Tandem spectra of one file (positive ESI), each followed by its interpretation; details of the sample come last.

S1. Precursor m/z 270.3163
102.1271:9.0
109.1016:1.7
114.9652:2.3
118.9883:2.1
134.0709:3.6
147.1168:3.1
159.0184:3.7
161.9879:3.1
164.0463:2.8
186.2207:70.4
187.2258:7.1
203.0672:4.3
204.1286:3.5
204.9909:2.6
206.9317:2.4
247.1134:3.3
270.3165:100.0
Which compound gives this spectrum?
Ion formula C18H40N+; adduct and structure open. Likely class: Organonitrogen compounds. This scan alone may not settle the call. Confidence 0.97. Observed at 5.2 min.
Assigned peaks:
- 102.1271 C6H16N+
- 186.2207 C12H28N+ (loss of C6H12)
- 270.3165 C18H40N+ precursor

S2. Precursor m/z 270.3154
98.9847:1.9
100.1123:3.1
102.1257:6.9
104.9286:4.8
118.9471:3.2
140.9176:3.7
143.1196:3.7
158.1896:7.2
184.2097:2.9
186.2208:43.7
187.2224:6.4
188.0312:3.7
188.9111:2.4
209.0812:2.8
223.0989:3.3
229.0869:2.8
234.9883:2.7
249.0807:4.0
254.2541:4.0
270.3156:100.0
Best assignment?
Ion formula C18H40N+; adduct and structure open. Likely class: Organonitrogen compounds. This scan alone may not settle the call. Confidence 0.91. Observed at 5.2 min.
Assigned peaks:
- 100.1123 C6H14N+
- 158.1896 C10H24N+
- 186.2208 C12H28N+ (loss of C6H12)
- 270.3156 C18H40N+ precursor

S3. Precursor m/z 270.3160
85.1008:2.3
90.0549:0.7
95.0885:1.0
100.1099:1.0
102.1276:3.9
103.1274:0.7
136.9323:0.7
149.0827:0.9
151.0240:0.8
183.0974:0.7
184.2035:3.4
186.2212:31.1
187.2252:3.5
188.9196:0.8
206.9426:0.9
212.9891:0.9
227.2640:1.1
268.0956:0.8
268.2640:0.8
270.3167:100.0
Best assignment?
Ion formula C18H40N+; adduct and structure open. This scan alone may not settle the call. Confidence 0.97. Observed at 5.4 min.
Assigned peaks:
- 85.1008 C6H13+
- 102.1276 C6H16N+
- 186.2212 C12H28N+ (loss of C6H12)
- 270.3167 C18H40N+ precursor

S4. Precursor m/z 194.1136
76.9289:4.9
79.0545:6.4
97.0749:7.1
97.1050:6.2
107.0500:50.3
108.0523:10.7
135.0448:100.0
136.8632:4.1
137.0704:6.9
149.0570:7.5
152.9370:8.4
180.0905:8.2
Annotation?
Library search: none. No confident formula. Observed at 5.5 min.

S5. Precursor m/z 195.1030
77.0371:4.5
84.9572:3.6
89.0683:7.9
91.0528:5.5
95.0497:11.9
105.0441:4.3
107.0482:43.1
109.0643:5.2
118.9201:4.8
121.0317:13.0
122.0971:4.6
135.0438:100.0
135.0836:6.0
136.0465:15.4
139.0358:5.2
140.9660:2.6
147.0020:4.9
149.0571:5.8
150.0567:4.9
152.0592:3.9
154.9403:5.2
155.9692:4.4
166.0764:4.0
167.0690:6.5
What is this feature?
Ion C11H15O3+, likely [M+H]+ of C11H14O3; structure open. This scan alone may not settle the call. Confidence 0.76. Observed at 5.5 min.
Assigned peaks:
- 95.0497 C6H7O+
- 107.0482 C7H7O+ (loss of C4H8O2)
- 109.0643 C7H9O+ (loss of C4H6O2)
- 135.0438 C8H7O2+ (loss of C3H8O)
Structure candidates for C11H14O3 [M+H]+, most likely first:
- Ethyl 4-ethoxybenzoate, CCOC(=O)c1ccc(OCC)cc1 12%
- something else 88%

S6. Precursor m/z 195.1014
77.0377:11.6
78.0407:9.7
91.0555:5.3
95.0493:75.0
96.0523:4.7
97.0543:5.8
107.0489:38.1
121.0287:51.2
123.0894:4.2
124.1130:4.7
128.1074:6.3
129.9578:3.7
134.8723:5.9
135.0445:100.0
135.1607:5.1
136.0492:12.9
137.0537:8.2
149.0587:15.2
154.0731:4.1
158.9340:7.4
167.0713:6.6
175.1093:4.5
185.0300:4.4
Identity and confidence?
Ion C11H15O3+, likely [M+H]+ of C11H14O3; structure open. This scan alone may not settle the call. Confidence 0.79. Observed at 5.5 min.
Assigned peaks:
- 77.0377 C6H5+
- 95.0493 C6H7O+
- 107.0489 C7H7O+ (loss of C4H8O2)
- 121.0287 C7H5O2+ (loss of C4H10O)
- 135.0445 C8H7O2+ (loss of C3H8O)
- 149.0587 C9H9O2+ (loss of C2H6O)
Structure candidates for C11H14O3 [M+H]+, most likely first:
- Butyl paraben, CCCCOC(=O)c1ccc(O)cc1 15%
- Isobutyl 4-hydroxybenzoate, CC(C)COC(=O)c1ccc(O)cc1 5%
- something else 80%

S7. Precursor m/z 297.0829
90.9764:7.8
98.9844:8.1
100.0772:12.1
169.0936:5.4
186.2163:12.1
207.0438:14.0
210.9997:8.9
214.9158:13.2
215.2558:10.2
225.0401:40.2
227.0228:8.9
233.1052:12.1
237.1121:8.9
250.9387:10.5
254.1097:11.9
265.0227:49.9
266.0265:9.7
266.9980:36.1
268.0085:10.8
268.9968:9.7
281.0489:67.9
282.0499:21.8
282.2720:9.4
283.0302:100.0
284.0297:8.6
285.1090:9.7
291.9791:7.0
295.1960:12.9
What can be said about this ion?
Likely siloxane background ion. This scan alone may not settle the call. Confidence 0.93. Observed at 5.9 min.

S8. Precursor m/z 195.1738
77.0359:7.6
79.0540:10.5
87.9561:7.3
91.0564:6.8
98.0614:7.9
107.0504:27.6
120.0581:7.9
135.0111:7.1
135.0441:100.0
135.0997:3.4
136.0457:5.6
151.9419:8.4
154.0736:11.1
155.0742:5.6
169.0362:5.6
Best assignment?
Ion formula C13H23O+; adduct and structure open. This scan alone may not settle the call. Some main peaks are unassigned, so the spectrum may be mixed. Observed at 6.1 min.

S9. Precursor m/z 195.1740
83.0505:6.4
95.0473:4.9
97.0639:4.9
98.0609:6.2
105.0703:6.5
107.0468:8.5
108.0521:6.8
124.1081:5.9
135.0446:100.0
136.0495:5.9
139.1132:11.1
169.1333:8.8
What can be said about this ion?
Ion formula C13H23O+; adduct and structure open. This scan alone may not settle the call. Some main peaks are unassigned, so the spectrum may be mixed. Observed at 6.2 min.

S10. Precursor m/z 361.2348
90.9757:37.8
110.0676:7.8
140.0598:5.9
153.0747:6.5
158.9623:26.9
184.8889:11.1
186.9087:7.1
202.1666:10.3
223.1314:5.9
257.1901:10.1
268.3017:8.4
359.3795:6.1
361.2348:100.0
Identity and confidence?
Ion formula probably C20H34NaO4+. This scan alone may not settle the call. Observed at 6.4 min.

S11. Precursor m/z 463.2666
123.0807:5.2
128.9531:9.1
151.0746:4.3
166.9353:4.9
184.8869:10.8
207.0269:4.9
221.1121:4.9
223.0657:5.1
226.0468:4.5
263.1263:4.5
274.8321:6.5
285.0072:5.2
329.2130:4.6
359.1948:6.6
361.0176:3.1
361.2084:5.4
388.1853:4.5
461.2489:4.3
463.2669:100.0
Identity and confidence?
Ion formula probably C24H40NaO7+. This scan alone may not settle the call. Observed at 6.5 min.

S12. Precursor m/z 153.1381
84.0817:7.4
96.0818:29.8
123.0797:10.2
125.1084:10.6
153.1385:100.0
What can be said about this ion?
Ion formula C9H17N2+; adduct and structure open. This scan alone may not settle the call. Observed at 6.5 min.

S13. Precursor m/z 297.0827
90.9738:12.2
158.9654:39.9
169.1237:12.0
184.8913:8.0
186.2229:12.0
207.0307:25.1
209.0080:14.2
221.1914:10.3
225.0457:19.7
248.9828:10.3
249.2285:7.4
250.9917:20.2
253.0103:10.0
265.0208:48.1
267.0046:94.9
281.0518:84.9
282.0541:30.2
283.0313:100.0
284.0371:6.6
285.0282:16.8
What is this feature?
Likely siloxane background ion. This scan alone may not settle the call. Confidence 0.93. Observed at 6.5 min.

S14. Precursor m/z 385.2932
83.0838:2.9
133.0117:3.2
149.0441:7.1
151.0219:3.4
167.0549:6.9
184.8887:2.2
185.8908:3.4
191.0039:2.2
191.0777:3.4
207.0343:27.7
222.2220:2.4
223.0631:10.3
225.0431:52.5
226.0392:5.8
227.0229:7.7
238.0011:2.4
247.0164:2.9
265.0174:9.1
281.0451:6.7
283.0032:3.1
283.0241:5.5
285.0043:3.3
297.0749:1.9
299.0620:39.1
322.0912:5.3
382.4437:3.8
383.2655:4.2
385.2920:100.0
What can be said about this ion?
Likely siloxane background ion. Confidence 0.95. Observed at 6.5 min.

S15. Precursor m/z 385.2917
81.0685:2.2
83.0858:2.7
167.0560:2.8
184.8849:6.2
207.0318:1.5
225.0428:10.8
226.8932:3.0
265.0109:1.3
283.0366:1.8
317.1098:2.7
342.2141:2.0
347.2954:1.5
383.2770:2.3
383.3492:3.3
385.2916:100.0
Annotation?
Likely siloxane background ion. This scan alone may not settle the call. Confidence 0.93. Observed at 6.6 min.

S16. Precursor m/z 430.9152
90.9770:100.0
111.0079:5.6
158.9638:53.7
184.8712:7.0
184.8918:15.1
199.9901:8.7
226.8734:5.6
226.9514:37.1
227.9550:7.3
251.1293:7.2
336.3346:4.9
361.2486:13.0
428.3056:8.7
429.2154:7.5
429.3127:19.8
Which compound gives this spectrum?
Likely inorganic or metal-containing ion. Confidence 0.80. Observed at 6.8 min.

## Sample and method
MS platform: maXis
Sample: method: polar C18 reverse phase, positive ESI, maXis Q-ToF; run type: blank
Project: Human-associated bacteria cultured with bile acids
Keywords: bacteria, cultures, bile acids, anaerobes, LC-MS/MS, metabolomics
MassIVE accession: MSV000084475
